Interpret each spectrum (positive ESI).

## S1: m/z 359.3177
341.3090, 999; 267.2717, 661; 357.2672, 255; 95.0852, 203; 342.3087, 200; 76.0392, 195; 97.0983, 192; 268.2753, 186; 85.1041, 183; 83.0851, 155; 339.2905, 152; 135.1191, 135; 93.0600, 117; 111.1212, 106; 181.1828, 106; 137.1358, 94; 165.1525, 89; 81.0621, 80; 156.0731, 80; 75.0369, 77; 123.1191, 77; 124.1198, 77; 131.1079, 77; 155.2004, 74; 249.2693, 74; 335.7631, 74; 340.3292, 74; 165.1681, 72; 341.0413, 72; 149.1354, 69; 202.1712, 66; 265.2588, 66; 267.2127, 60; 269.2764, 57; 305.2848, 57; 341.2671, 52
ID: Tentatively the lipid MG 18:0 (C21H42O4, [M+H]+). Elutes at 10.5 min.

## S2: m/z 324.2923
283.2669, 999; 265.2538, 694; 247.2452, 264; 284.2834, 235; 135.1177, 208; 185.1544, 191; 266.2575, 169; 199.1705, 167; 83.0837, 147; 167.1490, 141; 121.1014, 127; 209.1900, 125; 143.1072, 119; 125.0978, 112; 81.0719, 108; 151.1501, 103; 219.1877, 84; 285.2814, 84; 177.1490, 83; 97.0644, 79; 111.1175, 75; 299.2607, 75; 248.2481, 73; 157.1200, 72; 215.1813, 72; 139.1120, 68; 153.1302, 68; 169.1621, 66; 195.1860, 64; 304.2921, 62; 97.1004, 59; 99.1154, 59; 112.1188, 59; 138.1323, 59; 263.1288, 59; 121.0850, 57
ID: Ion formula probably C20H38NO2+. This scan alone may not settle the call. Elutes at 10.5 min.

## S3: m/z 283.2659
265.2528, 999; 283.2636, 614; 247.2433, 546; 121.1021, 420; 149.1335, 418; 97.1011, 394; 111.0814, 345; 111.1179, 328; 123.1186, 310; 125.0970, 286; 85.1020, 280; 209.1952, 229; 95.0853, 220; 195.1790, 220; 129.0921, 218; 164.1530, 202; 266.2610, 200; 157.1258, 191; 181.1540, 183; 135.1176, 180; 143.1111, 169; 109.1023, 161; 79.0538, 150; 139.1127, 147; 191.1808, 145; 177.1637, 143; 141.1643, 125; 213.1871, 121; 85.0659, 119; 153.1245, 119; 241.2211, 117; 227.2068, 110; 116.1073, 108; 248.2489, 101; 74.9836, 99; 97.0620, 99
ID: Tentatively the lipid FA 18:1 (C18H34O2, [M+H]+). Elutes at 10.5 min.

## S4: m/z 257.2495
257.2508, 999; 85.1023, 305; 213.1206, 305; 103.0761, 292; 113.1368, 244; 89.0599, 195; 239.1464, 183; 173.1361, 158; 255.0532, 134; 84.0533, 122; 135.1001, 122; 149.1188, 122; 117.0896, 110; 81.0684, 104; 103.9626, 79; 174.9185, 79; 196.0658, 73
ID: Tentatively Ethyl myristate, CCCCCCCCCCCCCC(=O)OCC or a related isomer (C16H32O2, [M+H]+). Elutes at 10.4 min.

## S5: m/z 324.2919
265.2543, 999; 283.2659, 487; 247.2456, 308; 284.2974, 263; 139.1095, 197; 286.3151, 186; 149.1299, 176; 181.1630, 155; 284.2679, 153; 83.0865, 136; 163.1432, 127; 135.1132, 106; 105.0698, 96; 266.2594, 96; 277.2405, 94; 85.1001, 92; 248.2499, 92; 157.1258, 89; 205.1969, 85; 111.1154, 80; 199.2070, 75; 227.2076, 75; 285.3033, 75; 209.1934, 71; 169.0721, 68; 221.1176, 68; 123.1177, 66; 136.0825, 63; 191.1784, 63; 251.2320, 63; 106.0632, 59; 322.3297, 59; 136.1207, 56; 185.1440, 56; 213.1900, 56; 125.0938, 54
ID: Ion formula probably C20H38NO2+. This scan alone may not settle the call. Elutes at 10.5 min.

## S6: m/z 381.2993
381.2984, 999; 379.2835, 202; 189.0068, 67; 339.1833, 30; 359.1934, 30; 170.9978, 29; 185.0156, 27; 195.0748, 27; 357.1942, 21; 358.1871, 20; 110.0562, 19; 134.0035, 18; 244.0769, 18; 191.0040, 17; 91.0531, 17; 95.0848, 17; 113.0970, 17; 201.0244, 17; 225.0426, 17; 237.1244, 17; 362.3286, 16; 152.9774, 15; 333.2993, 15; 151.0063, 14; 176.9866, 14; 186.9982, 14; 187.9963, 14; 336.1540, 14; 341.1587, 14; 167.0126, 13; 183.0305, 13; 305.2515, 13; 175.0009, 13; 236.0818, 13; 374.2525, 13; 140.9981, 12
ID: Ion formula probably C21H42NaO4+. This scan alone may not settle the call. Elutes at 10.5 min.

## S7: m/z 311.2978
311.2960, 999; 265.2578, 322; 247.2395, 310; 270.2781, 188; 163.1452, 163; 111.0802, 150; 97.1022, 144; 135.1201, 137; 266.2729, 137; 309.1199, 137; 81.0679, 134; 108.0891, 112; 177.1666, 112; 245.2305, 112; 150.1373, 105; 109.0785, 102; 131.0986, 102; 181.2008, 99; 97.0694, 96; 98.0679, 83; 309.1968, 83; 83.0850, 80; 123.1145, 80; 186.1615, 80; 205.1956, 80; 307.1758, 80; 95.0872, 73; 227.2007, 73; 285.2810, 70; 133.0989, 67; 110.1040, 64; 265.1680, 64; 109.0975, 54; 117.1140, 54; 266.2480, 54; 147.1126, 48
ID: Ion formula probably C20H39O2+. This scan alone may not settle the call. Some main peaks are unassigned, so the spectrum may be mixed. Elutes at 10.4 min.

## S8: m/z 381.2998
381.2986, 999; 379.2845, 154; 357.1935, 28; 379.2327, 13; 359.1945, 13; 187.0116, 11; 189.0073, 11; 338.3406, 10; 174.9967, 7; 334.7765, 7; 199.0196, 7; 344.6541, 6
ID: Ion formula probably C21H42NaO4+. This scan alone may not settle the call. Elutes at 10.5 min.

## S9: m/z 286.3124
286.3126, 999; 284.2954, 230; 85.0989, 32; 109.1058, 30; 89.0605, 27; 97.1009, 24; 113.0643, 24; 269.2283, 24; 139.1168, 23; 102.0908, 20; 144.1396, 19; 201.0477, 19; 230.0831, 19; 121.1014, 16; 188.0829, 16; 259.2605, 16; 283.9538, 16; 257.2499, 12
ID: Ion formula probably C18H40NO+. This scan alone may not settle the call. Elutes at 10.4 min.

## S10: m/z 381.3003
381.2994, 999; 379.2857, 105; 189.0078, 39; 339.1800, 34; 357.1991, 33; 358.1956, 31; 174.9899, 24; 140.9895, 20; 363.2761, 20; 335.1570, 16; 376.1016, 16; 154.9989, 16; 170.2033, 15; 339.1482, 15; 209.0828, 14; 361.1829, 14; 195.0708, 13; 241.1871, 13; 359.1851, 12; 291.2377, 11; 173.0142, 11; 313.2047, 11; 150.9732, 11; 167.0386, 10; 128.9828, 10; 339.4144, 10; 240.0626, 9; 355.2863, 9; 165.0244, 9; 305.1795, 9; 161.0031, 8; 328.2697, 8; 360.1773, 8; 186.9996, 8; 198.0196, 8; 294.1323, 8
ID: Ion formula probably C21H42NaO4+. This scan alone may not settle the call. Elutes at 10.5 min.

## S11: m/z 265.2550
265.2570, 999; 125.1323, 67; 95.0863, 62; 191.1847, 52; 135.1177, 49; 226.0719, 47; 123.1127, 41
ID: Ion formula probably C18H33O+. This scan alone may not settle the call. Elutes at 10.5 min.

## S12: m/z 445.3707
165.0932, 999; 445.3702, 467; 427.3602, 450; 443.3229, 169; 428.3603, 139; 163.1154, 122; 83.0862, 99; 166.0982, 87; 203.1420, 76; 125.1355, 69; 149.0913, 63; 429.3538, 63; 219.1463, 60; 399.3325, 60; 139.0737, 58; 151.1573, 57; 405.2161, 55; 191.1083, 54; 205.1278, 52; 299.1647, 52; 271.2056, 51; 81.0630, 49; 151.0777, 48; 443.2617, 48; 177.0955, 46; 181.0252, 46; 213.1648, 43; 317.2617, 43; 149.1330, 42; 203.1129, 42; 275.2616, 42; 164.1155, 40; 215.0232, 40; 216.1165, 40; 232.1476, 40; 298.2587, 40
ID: Ion formula probably C29H49O3+. Elutes at 10.4 min.

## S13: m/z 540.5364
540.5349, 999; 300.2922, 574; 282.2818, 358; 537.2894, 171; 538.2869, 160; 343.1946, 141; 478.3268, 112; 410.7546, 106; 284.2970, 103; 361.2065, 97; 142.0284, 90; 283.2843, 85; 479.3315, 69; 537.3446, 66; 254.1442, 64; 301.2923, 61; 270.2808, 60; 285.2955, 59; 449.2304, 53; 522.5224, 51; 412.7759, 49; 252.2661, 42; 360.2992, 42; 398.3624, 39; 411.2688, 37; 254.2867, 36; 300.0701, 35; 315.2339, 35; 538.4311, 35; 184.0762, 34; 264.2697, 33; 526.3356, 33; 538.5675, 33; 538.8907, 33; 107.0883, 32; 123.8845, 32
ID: Peaks explained: 300.2922 C18H38NO2+, 282.2818 C18H36NO+. Ion formula probably C34H70NO3+. Elutes at 10.4 min.

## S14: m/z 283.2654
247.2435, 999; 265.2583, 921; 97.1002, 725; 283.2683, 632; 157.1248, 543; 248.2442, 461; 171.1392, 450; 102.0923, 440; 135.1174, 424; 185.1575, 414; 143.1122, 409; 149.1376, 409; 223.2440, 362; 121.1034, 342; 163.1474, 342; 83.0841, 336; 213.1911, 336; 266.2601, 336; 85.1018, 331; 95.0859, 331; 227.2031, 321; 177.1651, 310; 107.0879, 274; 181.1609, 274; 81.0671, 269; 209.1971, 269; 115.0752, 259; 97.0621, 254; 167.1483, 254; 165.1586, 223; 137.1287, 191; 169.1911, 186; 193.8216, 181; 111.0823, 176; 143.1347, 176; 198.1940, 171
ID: Ion formula C18H35O2+; adduct and structure open. Elutes at 10.5 min.

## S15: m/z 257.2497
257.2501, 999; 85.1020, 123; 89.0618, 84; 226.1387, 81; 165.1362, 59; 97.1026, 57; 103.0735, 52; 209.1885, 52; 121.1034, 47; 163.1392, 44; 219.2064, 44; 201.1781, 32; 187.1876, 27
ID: Likely formula C16H32O2 ([M+H]+, ion C16H33O2+). Elutes at 10.4 min.

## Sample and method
Species: Mus musculus
Instrument: maXis
Sample: antibiotics: none; method: reverse phase C18, ESI positive, maXis Impact HD; strain: C57Bl/6; time: 11 months; extract: ethanol-water (9:1); material: feces; genotype: Cd8a knockout; treatment: high-fat diet; health: obese, CD8KO
Study: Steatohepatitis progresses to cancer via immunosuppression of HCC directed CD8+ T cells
